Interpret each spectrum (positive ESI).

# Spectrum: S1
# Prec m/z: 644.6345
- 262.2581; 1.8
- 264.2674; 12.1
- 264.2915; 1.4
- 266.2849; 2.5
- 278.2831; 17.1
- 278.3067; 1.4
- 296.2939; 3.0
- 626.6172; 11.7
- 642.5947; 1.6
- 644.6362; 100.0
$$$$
The ion is C43H82NO2+. This scan alone may not settle the call. It comes off at 519 s.

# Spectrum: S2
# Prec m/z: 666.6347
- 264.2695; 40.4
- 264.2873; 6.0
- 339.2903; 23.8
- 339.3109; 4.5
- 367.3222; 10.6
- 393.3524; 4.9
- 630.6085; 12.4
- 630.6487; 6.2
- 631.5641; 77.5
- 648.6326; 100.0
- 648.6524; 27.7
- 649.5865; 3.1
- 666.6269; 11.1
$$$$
A weak lead: Cer 42:1;O3, C42H83NO4, [M+H]+. This scan alone may not settle the call. It comes off at 521 s.
Assigned peaks: 264.2695 = C18H34N+ | 339.2903 = C21H39O3+ | 367.3222 = C23H43O3+ | 648.6326 = C42H82NO3+

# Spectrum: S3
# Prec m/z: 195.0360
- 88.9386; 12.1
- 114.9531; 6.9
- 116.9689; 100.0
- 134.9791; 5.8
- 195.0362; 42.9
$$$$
Reads as inorganic or metal-containing ion. It comes off at 524 s.

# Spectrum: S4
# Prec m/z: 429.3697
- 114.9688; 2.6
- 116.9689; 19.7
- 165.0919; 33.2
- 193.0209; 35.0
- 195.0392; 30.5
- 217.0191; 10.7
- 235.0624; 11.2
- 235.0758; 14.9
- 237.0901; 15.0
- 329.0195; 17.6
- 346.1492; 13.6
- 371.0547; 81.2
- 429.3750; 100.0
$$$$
The ion is C29H49O2+. This scan alone may not settle the call. Some main peaks are unassigned, so the spectrum may be mixed. It comes off at 524 s.

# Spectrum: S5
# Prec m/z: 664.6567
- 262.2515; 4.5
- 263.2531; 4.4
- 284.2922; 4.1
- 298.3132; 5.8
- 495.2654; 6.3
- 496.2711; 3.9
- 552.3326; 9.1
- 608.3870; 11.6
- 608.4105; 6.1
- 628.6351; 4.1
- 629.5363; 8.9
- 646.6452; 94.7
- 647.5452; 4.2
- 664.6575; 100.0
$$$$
Tentative composition C43H86NO3+. This scan alone may not settle the call. It comes off at 529 s.

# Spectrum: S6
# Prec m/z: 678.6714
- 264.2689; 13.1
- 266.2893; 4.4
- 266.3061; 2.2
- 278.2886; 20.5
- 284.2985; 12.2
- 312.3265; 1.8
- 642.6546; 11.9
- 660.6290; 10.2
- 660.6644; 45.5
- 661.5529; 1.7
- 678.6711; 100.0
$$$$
Losses from the precursor: H2O to 660.6644, 2 H2O to 642.6546. Formula: undetermined. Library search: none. It comes off at 544 s.

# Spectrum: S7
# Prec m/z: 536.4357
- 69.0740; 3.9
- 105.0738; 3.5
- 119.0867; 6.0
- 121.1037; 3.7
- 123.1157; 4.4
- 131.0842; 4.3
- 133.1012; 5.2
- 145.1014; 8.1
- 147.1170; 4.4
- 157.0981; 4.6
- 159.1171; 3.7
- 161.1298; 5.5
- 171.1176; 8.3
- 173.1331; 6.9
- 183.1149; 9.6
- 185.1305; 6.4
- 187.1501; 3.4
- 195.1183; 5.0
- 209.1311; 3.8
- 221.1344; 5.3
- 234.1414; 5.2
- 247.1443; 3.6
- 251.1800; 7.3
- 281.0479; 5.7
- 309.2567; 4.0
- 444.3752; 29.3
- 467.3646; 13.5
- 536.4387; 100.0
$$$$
Fragments with one fitting formula: 173.1331 C13H17+, 171.1176 C13H15+, 159.1171 C12H15+, 147.1170 C11H15+, 145.1014 C11H13+, 133.1012 C10H13+. Formula: undetermined. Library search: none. It comes off at 571 s.

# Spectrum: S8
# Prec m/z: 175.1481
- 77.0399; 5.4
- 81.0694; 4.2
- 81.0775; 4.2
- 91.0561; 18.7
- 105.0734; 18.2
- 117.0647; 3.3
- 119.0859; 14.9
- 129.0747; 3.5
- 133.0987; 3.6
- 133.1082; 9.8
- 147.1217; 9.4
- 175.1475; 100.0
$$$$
The ion is C13H19+. This scan alone may not settle the call. It comes off at 657 s.

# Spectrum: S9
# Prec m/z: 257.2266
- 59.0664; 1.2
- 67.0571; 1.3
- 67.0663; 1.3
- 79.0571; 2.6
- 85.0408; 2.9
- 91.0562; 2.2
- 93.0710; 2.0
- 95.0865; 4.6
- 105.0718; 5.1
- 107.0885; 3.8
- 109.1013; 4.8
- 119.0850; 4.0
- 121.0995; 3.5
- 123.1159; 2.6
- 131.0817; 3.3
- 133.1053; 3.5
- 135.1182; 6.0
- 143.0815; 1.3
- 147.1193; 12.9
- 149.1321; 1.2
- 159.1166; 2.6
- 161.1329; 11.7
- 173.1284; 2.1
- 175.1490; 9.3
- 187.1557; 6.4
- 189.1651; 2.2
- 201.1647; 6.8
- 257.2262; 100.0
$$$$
Tentative composition C19H29+. This scan alone may not settle the call. It comes off at 657 s.

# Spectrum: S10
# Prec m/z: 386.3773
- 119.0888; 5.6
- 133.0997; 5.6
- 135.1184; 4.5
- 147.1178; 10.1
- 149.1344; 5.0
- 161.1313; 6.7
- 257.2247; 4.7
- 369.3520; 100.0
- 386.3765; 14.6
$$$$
Tentative composition C27H48N+. Another ion of the same compound would help confirm this. It comes off at 658 s.
Assigned peaks: 147.1178 = C11H15+ | 369.3520 = C27H45+ | 386.3765 = C27H48N+ (precursor)

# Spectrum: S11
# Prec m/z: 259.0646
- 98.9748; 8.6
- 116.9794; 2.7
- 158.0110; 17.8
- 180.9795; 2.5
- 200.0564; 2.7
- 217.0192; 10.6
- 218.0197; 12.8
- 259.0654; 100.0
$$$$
Probably not a sample metabolite as such: iron adduct ion, FeC13H17NO+. It comes off at 674 s.

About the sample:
Source: Homo sapiens
Run details: material: plasma; method: QTOF positive mode
Dataset: Metabolomics Workbench ST000661 - GNPS - CHOICE clinical weight loss study
Repository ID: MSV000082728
